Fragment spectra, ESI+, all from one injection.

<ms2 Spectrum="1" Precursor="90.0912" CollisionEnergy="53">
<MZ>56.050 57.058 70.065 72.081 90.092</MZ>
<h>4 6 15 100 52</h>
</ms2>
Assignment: Losses from the precursor: H2O to 72.081. [M+H]+ of C4H11NO; a weak lead is Dimethylethanolamine, CN(C)CCO or something close to it. Observed at 25.9 min.
Chance of each structure for C4H11NO [M+H]+: Dimethylethanolamine, CN(C)CCO: 0.45 | not listed: 0.55

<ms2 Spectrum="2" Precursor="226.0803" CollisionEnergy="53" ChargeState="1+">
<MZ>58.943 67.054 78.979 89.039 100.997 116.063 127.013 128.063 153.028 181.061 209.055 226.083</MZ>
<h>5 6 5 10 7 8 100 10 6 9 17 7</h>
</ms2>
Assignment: Losses from the precursor: NH3 to 209.055. Ion formula C12H15ClNO+; adduct and structure open. The selected precursor is its M+2 isotope peak. Observed at 25.9 min.

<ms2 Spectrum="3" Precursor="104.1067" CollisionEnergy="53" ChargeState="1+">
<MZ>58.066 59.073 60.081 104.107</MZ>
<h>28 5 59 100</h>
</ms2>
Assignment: Losses from the precursor: C2H6O to 58.066. [M]+ of C5H14NO; best candidate, uncertain: Choline, C[N+](C)(C)CCO. Observed at 25.6 min.
Chance of each structure for C5H14NO [M]+: Choline, C[N+](C)(C)CCO: 0.67 | not listed: 0.33

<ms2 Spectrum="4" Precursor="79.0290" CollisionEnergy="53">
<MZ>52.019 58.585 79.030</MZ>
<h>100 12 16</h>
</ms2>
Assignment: Losses from the precursor: HCN to 52.019. Ion formula C4H3N2+; adduct and structure open. A better scan would help confirm this. Observed at 25.8 min.

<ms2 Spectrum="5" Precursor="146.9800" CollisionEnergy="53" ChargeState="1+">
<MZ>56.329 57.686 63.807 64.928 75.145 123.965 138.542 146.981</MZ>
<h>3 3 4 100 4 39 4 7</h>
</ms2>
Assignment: Likely inorganic or metal-containing ion. Observed at 25.8 min.

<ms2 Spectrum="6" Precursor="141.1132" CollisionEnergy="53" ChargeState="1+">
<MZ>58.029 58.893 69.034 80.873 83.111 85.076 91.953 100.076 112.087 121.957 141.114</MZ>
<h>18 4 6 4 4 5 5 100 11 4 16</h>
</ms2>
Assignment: Best ion formula, uncertain: C6H13N4+. A better scan would help confirm this. Some main peaks are unassigned, so the spectrum may be mixed. Observed at 25.7 min.

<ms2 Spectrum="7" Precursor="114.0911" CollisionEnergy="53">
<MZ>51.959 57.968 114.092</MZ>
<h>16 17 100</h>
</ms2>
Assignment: Best ion formula, uncertain: C6H12NO+. A better scan would help confirm this. The spectrum may be mixed. Observed at 25.6 min.

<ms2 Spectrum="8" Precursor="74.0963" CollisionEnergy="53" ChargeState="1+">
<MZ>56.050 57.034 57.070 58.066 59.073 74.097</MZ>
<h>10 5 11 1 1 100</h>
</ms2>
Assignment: Losses from the precursor: NH3 to 57.070. Best ion formula, uncertain: C4H12N+. Observed at 25.7 min.

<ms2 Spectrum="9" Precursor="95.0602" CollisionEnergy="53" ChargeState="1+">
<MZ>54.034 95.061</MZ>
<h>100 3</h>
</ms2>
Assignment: Ion formula C5H7N2+; adduct and structure open. A better scan would help confirm this. Observed at 25.9 min.

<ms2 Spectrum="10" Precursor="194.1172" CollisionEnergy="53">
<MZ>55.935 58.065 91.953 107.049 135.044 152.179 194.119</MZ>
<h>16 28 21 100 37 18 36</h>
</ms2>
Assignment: Losses from the precursor: C3H9N to 135.044. Observed at 25.7 min.

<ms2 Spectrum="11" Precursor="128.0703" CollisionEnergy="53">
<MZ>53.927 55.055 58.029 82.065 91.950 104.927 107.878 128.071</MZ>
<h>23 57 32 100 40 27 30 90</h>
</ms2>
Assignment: Losses from the precursor: CH2O2 to 82.065. Observed at 25.8 min.

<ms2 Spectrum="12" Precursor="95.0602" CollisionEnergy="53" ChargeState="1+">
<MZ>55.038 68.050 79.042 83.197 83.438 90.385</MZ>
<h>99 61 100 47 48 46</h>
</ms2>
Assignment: Losses from the precursor: HCN to 68.050. Ion formula C5H7N2+; adduct and structure open. Some main peaks are unassigned, so the spectrum may be mixed. Observed at 25.9 min.

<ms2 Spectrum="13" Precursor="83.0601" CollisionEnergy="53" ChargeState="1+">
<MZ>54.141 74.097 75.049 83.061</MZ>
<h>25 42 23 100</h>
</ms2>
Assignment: Ion formula C4H7N2+; adduct and structure open. A better scan would help confirm this. Observed at 25.6 min.

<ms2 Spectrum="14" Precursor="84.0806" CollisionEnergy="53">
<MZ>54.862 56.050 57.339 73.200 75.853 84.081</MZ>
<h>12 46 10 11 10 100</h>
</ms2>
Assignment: Losses from the precursor: C2H4 to 56.050. Ion formula C5H10N+; adduct and structure open. A better scan would help confirm this. The spectrum may be mixed. Observed at 25.9 min.
Chance of each structure for C5H11NO [M+H-H2O]+: N-Butylformamide, CCCCNC=O: 0.16 | Diethylformamide, CCN(C=O)CC: 0.03 | not listed: 0.81

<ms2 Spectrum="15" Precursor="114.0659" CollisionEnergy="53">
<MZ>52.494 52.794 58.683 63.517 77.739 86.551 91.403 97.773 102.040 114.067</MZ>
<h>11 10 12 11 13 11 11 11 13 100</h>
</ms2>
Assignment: Best ion formula, uncertain: C4H8N3O+. A better scan would help confirm this. Observed at 25.6 min.

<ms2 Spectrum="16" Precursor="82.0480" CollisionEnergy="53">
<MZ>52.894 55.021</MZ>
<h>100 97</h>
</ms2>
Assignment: Best ion formula, uncertain: C4H5N2+. The selected precursor is its M+1 isotope peak. Observed at 25.9 min.

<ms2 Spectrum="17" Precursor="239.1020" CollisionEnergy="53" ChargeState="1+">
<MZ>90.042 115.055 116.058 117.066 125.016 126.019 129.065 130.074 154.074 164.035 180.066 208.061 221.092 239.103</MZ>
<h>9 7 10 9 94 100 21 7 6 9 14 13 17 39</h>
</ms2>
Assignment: Losses from the precursor: H2O to 221.092, CH5N to 208.061. Ion formula C13H17ClNO+; adduct and structure open. The selected precursor is its M+1 isotope peak. Observed at 25.8 min.

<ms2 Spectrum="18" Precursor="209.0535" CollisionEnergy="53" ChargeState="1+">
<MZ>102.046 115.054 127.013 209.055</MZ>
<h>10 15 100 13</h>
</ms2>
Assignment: Ion formula C12H12ClO+; adduct and structure open. The selected precursor is its M+2 isotope peak. Observed at 25.6 min.

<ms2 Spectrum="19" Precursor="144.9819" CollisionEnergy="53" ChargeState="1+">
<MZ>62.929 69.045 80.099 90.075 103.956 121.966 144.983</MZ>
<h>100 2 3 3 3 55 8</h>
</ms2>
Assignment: Likely inorganic or metal-containing ion. Observed at 25.8 min.

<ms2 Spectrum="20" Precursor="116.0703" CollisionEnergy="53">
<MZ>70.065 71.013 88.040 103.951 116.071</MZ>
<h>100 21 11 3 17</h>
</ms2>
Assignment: Losses from the precursor: C2H4 to 88.040, C2H7N to 71.013, CH2O2 to 70.065. [M+H]+ of C5H9NO2; best candidate, uncertain: Proline, O=C(O)C1CCCN1. Observed at 25.6 min.
Chance of each structure for C5H9NO2 [M+H]+: Proline, O=C(O)C1CCCN1: 0.59 | not listed: 0.41

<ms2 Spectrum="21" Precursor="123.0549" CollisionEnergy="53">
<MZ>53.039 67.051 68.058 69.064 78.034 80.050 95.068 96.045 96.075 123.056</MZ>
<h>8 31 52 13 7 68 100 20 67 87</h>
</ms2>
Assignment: Losses from the precursor: HNCO to 80.050. Ion formula C6H7N2O+; adduct and structure open. The spectrum may be mixed. Observed at 25.6 min.

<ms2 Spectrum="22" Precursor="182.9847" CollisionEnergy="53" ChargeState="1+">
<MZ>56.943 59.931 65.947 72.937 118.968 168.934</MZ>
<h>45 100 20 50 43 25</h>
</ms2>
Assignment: Likely inorganic or metal-containing ion. Observed at 25.8 min.

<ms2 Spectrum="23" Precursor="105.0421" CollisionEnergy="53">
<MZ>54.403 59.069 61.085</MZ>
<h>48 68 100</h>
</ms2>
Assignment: Ion formula C4H6N2Na+; adduct and structure open. Another ion of the same compound would help confirm this. Observed at 25.6 min.

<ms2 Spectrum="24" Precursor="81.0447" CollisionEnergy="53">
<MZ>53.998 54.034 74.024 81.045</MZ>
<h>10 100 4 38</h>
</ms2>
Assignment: Losses from the precursor: HCN to 54.034. Likely formula C4H4N2 ([M+H]+, ion C4H5N2+). Observed at 25.7 min.
Chance of each structure for C4H4N2 [M+H]+: Pyrimidine, c1cncnc1: 0.30 | Pyrazine, c1cnccn1: 0.26 | Pyridazine, c1ccnnc1: 0.10 | not listed: 0.34

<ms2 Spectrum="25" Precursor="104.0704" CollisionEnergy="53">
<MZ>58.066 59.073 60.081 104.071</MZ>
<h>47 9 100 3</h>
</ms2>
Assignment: Losses from the precursor: CO2 to 60.081, CH2O2 to 58.066. Likely formula C4H9NO2 ([M+H]+, ion C4H10NO2+). The spectrum may be mixed. Observed at 25.8 min.

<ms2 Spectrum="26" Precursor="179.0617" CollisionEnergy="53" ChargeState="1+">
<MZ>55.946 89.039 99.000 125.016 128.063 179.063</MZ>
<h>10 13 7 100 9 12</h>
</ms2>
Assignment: Best ion formula, uncertain: C11H12Cl+. Observed at 25.8 min.
Chance of each structure for C11H13ClO [M+H-H2O]+: 1-(4-chlorophenyl)cyclopentan-1-ol, OC1(c2ccc(Cl)cc2)CCCC1: 0.13 | 1-(2-chlorophenyl)cyclopentan-1-ol, OC1(c2ccccc2Cl)CCCC1: 0.06 | not listed: 0.81

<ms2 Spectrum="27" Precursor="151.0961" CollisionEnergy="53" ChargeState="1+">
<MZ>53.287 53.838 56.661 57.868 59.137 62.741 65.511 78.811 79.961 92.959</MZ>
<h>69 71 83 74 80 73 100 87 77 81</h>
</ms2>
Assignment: Ion formula C6H15O4+; adduct and structure open. A better scan would help confirm this. Some main peaks are unassigned, so the spectrum may be mixed. Observed at 25.5 min.

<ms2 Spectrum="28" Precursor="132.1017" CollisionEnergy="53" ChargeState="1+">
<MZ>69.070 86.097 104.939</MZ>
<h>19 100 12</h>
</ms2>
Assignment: Losses from the precursor: CH2O2 to 86.097. Likely formula C6H13NO2 ([M+H]+, ion C6H14NO2+). Observed at 25.6 min.
Chance of each structure for C6H13NO2 [M+H]+: Isoleucine, CCC(C)C(N)C(=O)O: 0.47 | Leucine, CC(C)CC(N)C(=O)O: 0.15 | 2-hydroxy-3-methylpentanamide, CCC(C)C(O)C(N)=O: 0.07 | not listed: 0.31

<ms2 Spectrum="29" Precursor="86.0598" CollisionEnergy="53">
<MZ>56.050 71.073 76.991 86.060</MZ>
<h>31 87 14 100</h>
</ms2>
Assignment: Losses from the precursor: CH2O to 56.050. Ion formula C4H8NO+; adduct and structure open. A better scan would help confirm this. The spectrum may be mixed. Observed at 25.9 min.

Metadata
Source: Rattus norvegicus
Acquired on: Thermo Q Exactive Orbitrap
Sample metadata: health: control (group housed); time: 3 weeks treatment; material: serum; treatment: vehicle (saline); chromatography: HILIC; SeQuant ZIC-HILIC (150 x 2.1mm,5um); group: Control
Project: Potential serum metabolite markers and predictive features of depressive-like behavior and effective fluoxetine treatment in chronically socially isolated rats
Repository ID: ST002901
